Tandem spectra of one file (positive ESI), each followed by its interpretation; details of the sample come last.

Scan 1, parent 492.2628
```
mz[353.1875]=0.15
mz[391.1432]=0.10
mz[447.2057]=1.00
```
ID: Mass differences fit C2H7N to 447.2057. Ranked ion formulas (unconfirmed): C23H44NO6P2+ 0.46. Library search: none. Observed at 9.9 min.

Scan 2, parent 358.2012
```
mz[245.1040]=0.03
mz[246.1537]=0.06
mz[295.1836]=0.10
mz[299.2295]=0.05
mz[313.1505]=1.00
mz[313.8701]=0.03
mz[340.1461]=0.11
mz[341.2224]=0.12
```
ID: Best ion formula, uncertain: C21H28NO4+. A better scan would help confirm this. Much of the strong signal is not assigned to this ion. Observed at 10.1 min.

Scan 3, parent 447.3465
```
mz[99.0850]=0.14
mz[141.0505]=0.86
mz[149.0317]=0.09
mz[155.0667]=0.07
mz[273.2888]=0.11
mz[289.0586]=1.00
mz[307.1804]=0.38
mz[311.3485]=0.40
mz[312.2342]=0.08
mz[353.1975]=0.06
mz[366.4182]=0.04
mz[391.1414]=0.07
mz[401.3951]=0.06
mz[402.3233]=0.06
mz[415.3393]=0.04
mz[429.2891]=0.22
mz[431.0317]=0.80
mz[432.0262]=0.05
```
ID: Ion formula C28H47O4+; adduct and structure open. A better scan would help confirm this. Much of the strong signal is not assigned to this ion. Observed at 10.3 min.

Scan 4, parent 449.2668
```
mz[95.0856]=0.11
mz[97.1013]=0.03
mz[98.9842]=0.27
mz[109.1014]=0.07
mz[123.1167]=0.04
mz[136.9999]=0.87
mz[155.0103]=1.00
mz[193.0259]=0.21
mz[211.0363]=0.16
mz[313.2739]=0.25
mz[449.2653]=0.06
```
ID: Low-mass fragments fit 109.1014 C8H13+, 95.0856 C7H11+. Ranked ion formulas (unconfirmed): C22H42O7P+ 0.15. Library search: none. Observed at 11.6 min.

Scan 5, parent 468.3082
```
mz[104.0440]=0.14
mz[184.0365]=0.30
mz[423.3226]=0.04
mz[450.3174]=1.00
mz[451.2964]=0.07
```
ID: Best ion formula, uncertain: C22H47NO7P+. Much of the strong signal is not assigned to this ion. Observed at 12.5 min.

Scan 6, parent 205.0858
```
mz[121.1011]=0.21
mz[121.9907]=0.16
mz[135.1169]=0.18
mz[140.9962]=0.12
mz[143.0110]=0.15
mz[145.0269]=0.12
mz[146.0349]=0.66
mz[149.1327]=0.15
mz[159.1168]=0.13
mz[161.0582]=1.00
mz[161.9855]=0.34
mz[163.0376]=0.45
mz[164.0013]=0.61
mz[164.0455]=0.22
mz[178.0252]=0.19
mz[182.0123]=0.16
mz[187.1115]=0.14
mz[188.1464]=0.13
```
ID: Best ion formula, uncertain: C12H13O3+. The call may need more than this one scan. Observed at 12.8 min.

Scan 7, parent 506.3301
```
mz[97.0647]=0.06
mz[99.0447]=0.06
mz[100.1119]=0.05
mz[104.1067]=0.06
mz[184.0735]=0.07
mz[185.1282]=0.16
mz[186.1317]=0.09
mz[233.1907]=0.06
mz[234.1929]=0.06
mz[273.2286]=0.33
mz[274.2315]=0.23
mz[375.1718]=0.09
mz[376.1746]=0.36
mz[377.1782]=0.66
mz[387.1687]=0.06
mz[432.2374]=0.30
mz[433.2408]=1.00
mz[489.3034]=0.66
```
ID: Mass differences fit NH3 to 489.3034. Low-mass fragments fit 104.1067 C5H14NO+, 100.1119 C6H14N+, 99.0447 C5H7O2+, 97.0647 C6H9O+. No formula scored well. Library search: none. Observed at 13.0 min.

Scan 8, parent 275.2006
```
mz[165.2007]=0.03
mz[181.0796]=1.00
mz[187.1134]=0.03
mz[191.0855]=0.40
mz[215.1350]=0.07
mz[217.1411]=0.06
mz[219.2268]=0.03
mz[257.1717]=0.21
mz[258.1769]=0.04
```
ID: Ion formula C18H27O2+; adduct and structure open. A better scan would help confirm this. Much of the strong signal is not assigned to this ion. Observed at 13.3 min.

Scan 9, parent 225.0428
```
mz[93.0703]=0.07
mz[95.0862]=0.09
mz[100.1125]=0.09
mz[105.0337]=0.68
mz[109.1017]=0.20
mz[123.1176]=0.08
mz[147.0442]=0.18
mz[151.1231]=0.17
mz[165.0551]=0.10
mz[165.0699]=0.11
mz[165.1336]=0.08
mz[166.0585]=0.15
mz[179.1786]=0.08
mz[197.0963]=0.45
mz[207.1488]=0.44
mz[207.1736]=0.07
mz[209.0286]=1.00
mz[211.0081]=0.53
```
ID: Low-mass fragments fit 93.0703 C7H9+. No formula scored well. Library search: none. Observed at 15.2 min.

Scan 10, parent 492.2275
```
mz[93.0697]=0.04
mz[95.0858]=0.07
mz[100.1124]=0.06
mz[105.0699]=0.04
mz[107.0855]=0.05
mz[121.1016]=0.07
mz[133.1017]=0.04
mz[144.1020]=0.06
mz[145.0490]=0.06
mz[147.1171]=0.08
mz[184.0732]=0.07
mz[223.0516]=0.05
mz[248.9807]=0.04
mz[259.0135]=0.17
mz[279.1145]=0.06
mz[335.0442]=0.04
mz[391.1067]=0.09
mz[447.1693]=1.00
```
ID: Mass differences fit C2H7N to 447.1693. Low-mass fragments fit 147.1171 C11H15+, 144.1020 C7H14NO2+, 121.1016 C9H13+, 100.1124 C6H14N+, 95.0858 C7H11+. No formula scored well. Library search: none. Observed at 15.5 min.

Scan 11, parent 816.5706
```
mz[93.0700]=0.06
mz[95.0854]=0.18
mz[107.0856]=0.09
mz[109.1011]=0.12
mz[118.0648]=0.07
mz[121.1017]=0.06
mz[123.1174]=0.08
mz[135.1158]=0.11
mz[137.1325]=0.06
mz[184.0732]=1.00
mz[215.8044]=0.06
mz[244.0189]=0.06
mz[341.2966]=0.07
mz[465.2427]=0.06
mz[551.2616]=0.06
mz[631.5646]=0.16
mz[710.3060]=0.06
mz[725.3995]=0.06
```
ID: Low-mass fragments fit 137.1325 C10H17+, 123.1174 C9H15+, 121.1017 C9H13+, 118.0648 C8H8N+, 109.1011 C8H13+, 107.0856 C8H11+, 95.0854 C7H11+, 93.0700 C7H9+. No formula scored well. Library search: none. Observed at 16.3 min.

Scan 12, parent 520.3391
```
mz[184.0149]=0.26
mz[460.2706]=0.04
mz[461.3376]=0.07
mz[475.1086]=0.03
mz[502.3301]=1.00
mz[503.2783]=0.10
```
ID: Best ion formula, uncertain: C26H51NO7P+. Estimated probability 0.72. Observed at 16.5 min.
Peak assignments: 184.0149: C7H7NO3P+; 461.3376: C25H50O5P+ (CHNO2 lost); 502.3301: C26H49NO6P+ (H2O lost)

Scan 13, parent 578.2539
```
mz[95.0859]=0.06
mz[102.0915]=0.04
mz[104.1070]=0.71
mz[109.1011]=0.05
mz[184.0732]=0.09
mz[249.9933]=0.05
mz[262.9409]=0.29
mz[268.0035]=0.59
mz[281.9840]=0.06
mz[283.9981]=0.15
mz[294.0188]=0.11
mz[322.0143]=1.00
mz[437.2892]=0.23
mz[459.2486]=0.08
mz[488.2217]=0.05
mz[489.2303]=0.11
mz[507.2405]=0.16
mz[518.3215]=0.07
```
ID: Low-mass fragments fit 104.1070 C5H14NO+, 95.0859 C7H11+. Commonly read as 104.1070 (choline), though other structures fit. No formula scored well. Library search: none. Observed at 17.8 min.

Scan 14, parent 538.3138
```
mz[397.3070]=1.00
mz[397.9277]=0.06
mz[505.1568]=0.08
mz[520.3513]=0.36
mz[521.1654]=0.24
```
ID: Best ion formula, uncertain: C25H49NO9P+. A better scan would help confirm this. Estimated probability 0.74. Observed at 17.9 min.
Peak assignments: 397.3070: C20H46O5P+ (C5H3NO4 lost)

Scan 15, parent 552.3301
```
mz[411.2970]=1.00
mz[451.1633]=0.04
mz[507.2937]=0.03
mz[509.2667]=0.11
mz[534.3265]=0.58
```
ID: Best ion formula, uncertain: C26H51NO9P+. A better scan would help confirm this. Observed at 18.7 min.

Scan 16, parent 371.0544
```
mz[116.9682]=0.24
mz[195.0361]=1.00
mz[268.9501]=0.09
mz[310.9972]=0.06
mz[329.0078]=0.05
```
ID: Likely metal adduct ion. Estimated probability 0.78. Observed at 18.8 min.

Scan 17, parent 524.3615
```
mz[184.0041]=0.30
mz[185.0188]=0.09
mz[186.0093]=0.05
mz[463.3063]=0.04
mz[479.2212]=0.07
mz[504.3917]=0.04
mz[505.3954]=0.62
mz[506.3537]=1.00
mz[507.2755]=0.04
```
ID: Best ion formula, uncertain: C26H53NO7P+. The selected precursor is its M+2 isotope peak. Observed at 19.0 min.

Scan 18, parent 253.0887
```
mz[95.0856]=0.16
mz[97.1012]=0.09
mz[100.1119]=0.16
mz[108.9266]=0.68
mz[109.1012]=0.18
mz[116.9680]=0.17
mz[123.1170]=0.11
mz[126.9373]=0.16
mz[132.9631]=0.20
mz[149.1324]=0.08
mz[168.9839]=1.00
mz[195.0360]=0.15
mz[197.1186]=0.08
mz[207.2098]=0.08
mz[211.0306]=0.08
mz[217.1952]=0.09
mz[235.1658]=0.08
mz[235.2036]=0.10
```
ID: Low-mass fragments fit 149.1324 C11H17+, 123.1170 C9H15+, 109.1012 C8H13+, 97.1012 C7H13+, 95.0856 C7H11+. No formula scored well. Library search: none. Observed at 19.0 min.

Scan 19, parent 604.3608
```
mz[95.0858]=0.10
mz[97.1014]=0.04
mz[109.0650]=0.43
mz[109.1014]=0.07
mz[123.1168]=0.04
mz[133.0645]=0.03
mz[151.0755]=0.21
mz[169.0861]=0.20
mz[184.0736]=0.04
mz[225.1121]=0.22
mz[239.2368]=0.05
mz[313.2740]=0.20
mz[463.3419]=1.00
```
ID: Best ion formula, uncertain: C30H55NO9P+. Estimated probability 0.76. Observed at 20.2 min.
Peak assignments: 95.0858: C7H11+; 97.1014: C7H13+; 109.0650: C7H9O+; 109.1014: C8H13+; 151.0755: C9H11O2+; 169.0861: C9H13O3+; 225.1121: C12H17O4+; 239.2368: C16H31O+; 313.2740: C19H37O3+; 463.3419: C28H47O5+ (C2H8NO4P lost)

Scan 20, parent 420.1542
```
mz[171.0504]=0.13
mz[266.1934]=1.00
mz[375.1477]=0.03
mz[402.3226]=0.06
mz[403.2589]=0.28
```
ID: Ranked ion formulas (unconfirmed): C20H26ClF3NO3+ 0.59. If right, neutral C20H25ClF3NO3, [M+H]+. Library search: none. Observed at 20.6 min.

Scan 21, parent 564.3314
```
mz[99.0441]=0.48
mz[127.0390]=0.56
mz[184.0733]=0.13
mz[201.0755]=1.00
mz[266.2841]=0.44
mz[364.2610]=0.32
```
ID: Tentatively the lipid PE O-22:3;O2 (C27H50NO9P, [M+H]+). Estimated probability 0.68. Observed at 20.8 min.
Peak assignments: 99.0441: C5H7O2+; 127.0390: C6H7O3+; 184.0733: C5H15NO4P+; 201.0755: C9H13O5+; 266.2841: C18H36N+; 364.2610: C18H39NO4P+

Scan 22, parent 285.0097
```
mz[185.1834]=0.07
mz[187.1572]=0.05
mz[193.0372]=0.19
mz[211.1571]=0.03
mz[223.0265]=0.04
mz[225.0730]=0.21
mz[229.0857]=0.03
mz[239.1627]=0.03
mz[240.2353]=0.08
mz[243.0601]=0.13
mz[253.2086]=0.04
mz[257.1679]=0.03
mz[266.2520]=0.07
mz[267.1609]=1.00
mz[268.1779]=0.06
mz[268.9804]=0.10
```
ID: Likely inorganic or metal-containing ion. A better scan would help confirm this. Estimated probability 0.78. Observed at 21.0 min.

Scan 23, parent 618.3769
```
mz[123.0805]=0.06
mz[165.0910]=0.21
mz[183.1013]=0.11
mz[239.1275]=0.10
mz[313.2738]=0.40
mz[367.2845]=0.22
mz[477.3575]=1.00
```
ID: Mass differences fit C2H8NO4P to 477.3575. Low-mass fragments fit 123.0805 C8H11O+. Ranked ion formulas (unconfirmed): C38H52NO6+ 0.15. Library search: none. Observed at 21.1 min.

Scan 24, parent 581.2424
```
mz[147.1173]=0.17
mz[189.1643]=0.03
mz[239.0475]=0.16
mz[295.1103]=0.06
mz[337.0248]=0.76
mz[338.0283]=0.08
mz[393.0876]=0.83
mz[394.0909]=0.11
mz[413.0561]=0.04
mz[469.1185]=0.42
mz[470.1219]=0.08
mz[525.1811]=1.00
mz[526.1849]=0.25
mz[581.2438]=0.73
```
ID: Mass differences fit C4H8 to 525.1811. Low-mass fragments fit 147.1173 C11H15+. No formula scored well. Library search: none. Observed at 21.4 min.

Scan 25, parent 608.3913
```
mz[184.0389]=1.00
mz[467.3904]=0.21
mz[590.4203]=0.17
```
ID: Ranked ion formulas (unconfirmed): C30H59NO9P+ 0.27. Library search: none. Observed at 22.3 min.

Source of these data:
Organism: Mus musculus
Mass spectrometer: LTQ Orbitrap Velos Pro
Study design: Lipidomics of mouse lung after infection with wild-type or mutant H7N9 influenza virus, compared with mock inoculation. Lungs were collected at 1, 2, 4 and 7 days after infection with about 5 biological replicates per group.
Time: 4 days
Material: lung
Method: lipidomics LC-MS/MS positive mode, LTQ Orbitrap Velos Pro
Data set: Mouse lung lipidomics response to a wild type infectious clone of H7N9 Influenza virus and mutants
